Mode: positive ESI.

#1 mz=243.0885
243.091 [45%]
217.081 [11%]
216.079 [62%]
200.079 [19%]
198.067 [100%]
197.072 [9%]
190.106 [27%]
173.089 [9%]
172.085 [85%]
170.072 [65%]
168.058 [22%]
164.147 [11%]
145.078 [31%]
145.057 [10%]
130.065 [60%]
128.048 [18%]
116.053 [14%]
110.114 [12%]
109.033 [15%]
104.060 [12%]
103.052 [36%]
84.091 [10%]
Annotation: [M+H]+ of C12H10N4O2, probably lumichrome, Cc1cc2nc3[nH]c(=O)[nH]c(=O)c3nc2cc1C. Retention time: 2.6 min.
Peaks: 128.048: C4H6N3O2+ (C8H5N lost); 130.065: C9H8N+ (C3H3N3O2 lost); 145.078: C9H9N2+ (C3H2N2O2 lost); 170.072: C10H8N3+ (C2H3NO2 lost); 198.067: C11H8N3O+ (CH3NO lost); 216.079: C11H10N3O2+ (HCN lost); 243.091: C12H11N4O2+ (precursor)
Candidates for C12H10N4O2 [M+H]+, with the chance of each: lumichrome, Cc1cc2nc3[nH]c(=O)[nH]c(=O)c3nc2cc1C, p=84%; none of these, p=16%

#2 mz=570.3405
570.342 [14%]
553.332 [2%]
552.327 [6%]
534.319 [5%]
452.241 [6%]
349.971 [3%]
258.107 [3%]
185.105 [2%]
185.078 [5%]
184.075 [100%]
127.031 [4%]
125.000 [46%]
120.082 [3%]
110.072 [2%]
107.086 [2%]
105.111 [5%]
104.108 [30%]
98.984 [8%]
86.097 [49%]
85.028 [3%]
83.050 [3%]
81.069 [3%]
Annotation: Fragments with one fitting formula: 104.108 C5H14NO+, 86.097 C5H12N+. Commonly read as 104.108 (choline), though other structures fit. Ranked ion formulas (unconfirmed): C31H49NNaO7+ 0.29. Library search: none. Retention time: 2.6 min.

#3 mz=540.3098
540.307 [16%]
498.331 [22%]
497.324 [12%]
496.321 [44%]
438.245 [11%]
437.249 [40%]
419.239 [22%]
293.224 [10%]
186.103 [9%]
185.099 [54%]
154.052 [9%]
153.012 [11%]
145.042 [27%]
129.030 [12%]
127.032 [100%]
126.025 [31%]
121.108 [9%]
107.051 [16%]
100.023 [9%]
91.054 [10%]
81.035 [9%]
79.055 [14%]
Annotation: Precursor loses CO2 to 496.321. Fragments with one fitting formula: 81.035 C5H5O+, 79.055 C6H7+. Formula: undetermined. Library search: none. Retention time: 2.7 min.

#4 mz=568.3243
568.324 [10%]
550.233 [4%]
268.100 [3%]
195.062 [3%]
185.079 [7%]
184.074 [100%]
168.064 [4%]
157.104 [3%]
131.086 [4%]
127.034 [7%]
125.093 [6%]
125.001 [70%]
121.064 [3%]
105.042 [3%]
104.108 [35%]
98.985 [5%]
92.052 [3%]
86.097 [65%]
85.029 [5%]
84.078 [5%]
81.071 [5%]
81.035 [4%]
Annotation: Tentatively the lipid PC 18:1;O2 (C26H50NO10P, [M+H]+). Retention time: 2.7 min.
Peaks: 81.071: C6H9+; 85.029: C4H5O2+; 86.097: C5H12N+; 98.985: H4O4P+; 104.108: C5H14NO+; 125.001: C2H6O4P+; 184.074: C5H15NO4P+; 568.324: C26H51NO10P+ (precursor)

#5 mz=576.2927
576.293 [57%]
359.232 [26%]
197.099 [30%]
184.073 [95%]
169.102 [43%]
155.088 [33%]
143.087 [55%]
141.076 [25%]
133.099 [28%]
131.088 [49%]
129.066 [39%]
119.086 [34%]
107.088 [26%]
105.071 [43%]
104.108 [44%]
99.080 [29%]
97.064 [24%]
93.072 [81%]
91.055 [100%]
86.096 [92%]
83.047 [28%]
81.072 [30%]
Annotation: Fragments with one fitting formula: 143.087 C11H11+, 107.088 C8H11+, 105.071 C8H9+, 104.108 C5H14NO+, 93.072 C7H9+, 91.055 C7H7+, 86.096 C5H12N+, 81.072 C6H9+. Commonly read as 104.108 (choline), 91.055 (benzyl or tropylium), though other structures fit. Formula: undetermined. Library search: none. Retention time: 2.8 min.

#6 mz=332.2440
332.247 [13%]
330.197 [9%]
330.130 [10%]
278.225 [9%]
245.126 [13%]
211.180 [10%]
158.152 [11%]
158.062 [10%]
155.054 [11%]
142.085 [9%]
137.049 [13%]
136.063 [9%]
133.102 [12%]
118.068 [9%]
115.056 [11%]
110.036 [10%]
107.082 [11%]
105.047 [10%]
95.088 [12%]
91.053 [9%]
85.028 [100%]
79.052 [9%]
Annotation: Ion formula probably C17H34NO5+. A better scan would help confirm this. Retention time: 2.8 min.
Peaks: 85.028: C4H5O2+; 115.056: C9H7+; 133.102: C10H13+ (C7H21NO5 lost); 136.063: C4H10NO4+ (C13H24O lost); 332.247: C17H34NO5+ (precursor)

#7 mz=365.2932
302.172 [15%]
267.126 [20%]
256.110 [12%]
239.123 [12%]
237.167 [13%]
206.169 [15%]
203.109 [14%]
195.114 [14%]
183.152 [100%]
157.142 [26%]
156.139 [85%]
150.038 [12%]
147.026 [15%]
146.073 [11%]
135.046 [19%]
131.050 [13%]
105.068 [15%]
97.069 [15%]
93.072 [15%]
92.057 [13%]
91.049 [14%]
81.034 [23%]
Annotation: Ion formula probably C20H37N4O2+. A better scan would help confirm this. Much of the strong signal is not assigned to this ion. Retention time: 2.8 min.

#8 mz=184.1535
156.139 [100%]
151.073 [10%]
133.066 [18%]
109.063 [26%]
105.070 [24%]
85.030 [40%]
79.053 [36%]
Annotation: Likely inorganic or metal-containing ion. A better scan would help confirm this. Retention time: 2.8 min.

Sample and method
Source: Mus musculus
MS platform: maXis
Sample: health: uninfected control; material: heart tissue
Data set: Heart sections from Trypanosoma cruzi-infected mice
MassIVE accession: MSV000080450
